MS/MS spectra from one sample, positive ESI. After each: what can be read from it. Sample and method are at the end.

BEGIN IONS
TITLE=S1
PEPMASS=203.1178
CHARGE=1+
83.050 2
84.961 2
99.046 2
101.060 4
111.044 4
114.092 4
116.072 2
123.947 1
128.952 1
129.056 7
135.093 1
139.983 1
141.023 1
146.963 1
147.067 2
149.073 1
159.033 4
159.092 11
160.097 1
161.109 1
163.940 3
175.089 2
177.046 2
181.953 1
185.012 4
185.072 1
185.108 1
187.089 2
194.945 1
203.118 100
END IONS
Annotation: Tentative composition C12H15N2O+. Estimated probability 0.76. RT 0.9 min.
Peak formulas, by exact mass: 83.050 = C5H7O+ loss of C7H8N2 | 114.092 = C6H12NO+ loss of C6H3N | 135.093 = C8H11N2+ loss of C4H4O | 149.073 = C8H9N2O+ loss of C4H6 | 159.092 = C10H11N2+ loss of C2H4O | 161.109 = C10H13N2+ loss of C2H2O | 175.089 = C10H11N2O+ loss of C2H4 | 185.108 = C12H13N2+ loss of H2O | 187.089 = C11H11N2O+ loss of CH4 | 203.118 = precursor

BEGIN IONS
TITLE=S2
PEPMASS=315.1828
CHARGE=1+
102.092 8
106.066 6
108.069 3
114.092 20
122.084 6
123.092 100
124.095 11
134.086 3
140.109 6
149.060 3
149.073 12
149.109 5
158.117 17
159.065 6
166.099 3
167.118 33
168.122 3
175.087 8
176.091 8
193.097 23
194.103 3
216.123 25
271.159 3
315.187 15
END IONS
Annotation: Ranked ion formulas (unconfirmed): C17H23N4O2+ (75% of fragment height). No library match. RT 0.9 min.

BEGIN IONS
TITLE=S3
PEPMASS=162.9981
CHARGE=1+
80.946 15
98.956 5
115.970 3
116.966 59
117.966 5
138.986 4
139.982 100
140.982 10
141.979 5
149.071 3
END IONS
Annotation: Reads as inorganic or metal-containing ion. Estimated probability 0.80. RT 0.9 min.

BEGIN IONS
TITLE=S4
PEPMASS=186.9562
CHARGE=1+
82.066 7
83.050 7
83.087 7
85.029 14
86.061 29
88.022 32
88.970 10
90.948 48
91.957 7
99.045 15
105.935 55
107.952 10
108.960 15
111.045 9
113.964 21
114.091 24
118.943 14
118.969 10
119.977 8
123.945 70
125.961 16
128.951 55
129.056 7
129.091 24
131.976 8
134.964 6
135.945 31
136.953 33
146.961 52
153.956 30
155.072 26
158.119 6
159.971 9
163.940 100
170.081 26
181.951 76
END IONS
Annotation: Reads as inorganic or metal-containing ion. Estimated probability 0.80. RT 0.9 min.

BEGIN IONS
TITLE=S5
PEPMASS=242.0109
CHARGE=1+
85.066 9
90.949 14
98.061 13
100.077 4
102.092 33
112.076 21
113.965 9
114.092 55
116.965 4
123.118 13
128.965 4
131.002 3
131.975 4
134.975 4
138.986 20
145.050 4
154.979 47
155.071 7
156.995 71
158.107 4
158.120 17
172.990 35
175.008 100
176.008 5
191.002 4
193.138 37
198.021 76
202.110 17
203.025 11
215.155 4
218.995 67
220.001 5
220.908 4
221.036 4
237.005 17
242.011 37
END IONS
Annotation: Probably not a sample metabolite as such: iron adduct ion, FeC8H12NO4+. Estimated probability 0.91. RT 0.9 min.

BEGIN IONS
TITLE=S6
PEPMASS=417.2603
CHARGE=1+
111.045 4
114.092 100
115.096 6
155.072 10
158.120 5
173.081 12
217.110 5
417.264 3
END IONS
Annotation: Ranked ion formulas (unconfirmed): C20H37N2O7+ (71% of fragment height). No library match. RT 0.9 min.

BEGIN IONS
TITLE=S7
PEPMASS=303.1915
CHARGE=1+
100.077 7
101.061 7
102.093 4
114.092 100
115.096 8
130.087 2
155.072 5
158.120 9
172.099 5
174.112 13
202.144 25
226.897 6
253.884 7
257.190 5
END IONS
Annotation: Ranked ion formulas (unconfirmed): C14H27N2O5+ (68% of fragment height). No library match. RT 0.9 min.

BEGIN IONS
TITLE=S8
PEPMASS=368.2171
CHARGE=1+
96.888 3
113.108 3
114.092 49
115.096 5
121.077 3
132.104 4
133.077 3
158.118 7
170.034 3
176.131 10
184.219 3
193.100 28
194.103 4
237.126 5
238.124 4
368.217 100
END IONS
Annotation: Tentative composition C18H30N3O5+. Estimated probability 0.59. RT 1.0 min.
Peak formulas, by exact mass: 113.108 = C6H13N2+ | 114.092 = C6H12NO+ | 121.077 = C7H9N2+ | 132.104 = C6H14NO2+ | 133.077 = C8H9N2+ | 158.118 = C8H16NO2+ | 193.100 = C15H13+ loss of C3H17N3O5 | 238.124 = C16H16NO+ loss of C2H14N2O4 | 368.217 = precursor

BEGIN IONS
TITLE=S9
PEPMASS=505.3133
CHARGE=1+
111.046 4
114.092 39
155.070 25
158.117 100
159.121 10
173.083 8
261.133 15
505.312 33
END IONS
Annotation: Tentative composition C24H45N2O9+. Estimated probability 0.50. RT 1.0 min.
Peak formulas, by exact mass: 114.092 = C6H12NO+ | 158.117 = C8H16NO2+ | 261.133 = C12H21O6+ | 505.312 = precursor

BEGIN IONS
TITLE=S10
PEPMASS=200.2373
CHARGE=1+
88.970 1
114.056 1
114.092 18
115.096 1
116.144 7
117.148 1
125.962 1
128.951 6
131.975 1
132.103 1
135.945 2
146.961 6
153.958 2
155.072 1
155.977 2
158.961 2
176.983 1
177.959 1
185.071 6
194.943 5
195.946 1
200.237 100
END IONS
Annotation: Tentative composition C13H30N+. RT 1.0 min.

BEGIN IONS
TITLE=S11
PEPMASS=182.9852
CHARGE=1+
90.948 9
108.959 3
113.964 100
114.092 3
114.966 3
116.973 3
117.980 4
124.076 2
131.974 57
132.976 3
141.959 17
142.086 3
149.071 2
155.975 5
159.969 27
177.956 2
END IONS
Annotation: Reads as inorganic or metal-containing ion. Estimated probability 0.80. RT 1.0 min.

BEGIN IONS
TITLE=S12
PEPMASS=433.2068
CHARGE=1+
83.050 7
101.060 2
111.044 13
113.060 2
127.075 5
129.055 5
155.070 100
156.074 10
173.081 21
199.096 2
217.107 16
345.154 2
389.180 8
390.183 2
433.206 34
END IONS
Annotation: Tentatively 1,4,7,14,17,20-hexaoxacyclohexacosane-8,13,21,26-tetrone, O=C1CCCCC(=O)OCCOCCOC(=O)CCCCC(=O)OCCOCCO1 (C20H32O10, [M+H]+). Class: Carboxylic acids and derivatives. Estimated probability 0.67. RT 1.0 min.
Peak formulas, by exact mass: 83.050 = C5H7O+ | 111.044 = C6H7O2+ | 127.075 = C7H11O2+ | 129.055 = C6H9O3+ | 217.107 = C10H17O5+ | 389.180 = C18H29O9+ loss of C2H4O | 433.206 = precursor
Possible structures for C20H32O10 [M+H]+ (probability): 1,4,7,14,17,20-hexaoxacyclohexacosane-8,13,21,26-tetrone, O=C1CCCCC(=O)OCCOCCOC(=O)CCCCC(=O)OCCOCCO1 0.67 | none of these 0.33

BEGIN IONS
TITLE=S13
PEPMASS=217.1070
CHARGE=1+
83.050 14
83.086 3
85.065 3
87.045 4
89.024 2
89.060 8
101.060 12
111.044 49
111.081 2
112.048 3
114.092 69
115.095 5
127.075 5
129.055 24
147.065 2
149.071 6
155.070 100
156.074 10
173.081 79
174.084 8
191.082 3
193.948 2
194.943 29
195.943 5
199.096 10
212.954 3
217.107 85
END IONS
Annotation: Tentative composition C10H17O5+. Class: Carboxylic acids and derivatives. Estimated probability 0.78. RT 1.0 min.
Peak formulas, by exact mass: 83.050 = C5H7O+ loss of C5H10O4 | 87.045 = C4H7O2+ loss of C6H10O3 | 89.060 = C4H9O2+ loss of C6H8O3 | 101.060 = C5H9O2+ loss of C5H8O3 | 111.044 = C6H7O2+ loss of C4H10O3 | 127.075 = C7H11O2+ loss of C3H6O3 | 129.055 = C6H9O3+ loss of C4H8O2 | 199.096 = C10H15O4+ loss of H2O | 217.107 = precursor

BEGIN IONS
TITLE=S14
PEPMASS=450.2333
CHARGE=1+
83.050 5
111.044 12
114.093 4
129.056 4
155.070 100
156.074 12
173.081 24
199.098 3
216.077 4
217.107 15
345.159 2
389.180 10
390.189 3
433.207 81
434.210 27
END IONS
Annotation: [M+NH4]+ of C20H32O10, probably 1,4,7,14,17,20-hexaoxacyclohexacosane-8,13,21,26-tetrone, O=C1CCCCC(=O)OCCOCCOC(=O)CCCCC(=O)OCCOCCO1. Estimated probability 0.74. RT 1.0 min.
Peak formulas, by exact mass: 83.050 = C5H7O+ | 111.044 = C6H7O2+ | 129.056 = C6H9O3+ | 217.107 = C10H17O5+ | 389.180 = C18H29O9+ loss of C2H7NO | 433.207 = C20H33O10+ loss of NH3
Possible structures for C20H32O10 [M+NH4]+ (probability): 1,4,7,14,17,20-hexaoxacyclohexacosane-8,13,21,26-tetrone, O=C1CCCCC(=O)OCCOCCOC(=O)CCCCC(=O)OCCOCCO1 0.74 | none of these 0.26

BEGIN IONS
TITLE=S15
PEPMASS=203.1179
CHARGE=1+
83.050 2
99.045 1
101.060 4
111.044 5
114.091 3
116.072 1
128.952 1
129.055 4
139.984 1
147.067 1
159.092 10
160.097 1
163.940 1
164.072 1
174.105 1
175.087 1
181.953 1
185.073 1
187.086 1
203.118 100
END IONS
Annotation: Tentative composition C12H15N2O+. RT 1.0 min.

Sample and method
Species: Homo sapiens
Mass spectrometer: Q Exactive
Study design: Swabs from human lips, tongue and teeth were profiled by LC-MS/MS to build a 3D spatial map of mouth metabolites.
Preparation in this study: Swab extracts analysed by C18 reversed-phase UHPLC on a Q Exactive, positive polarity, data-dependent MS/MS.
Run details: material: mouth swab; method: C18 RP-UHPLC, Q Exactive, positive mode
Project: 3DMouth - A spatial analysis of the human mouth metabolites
Keywords: Human, Swab, Mouth, Teeth
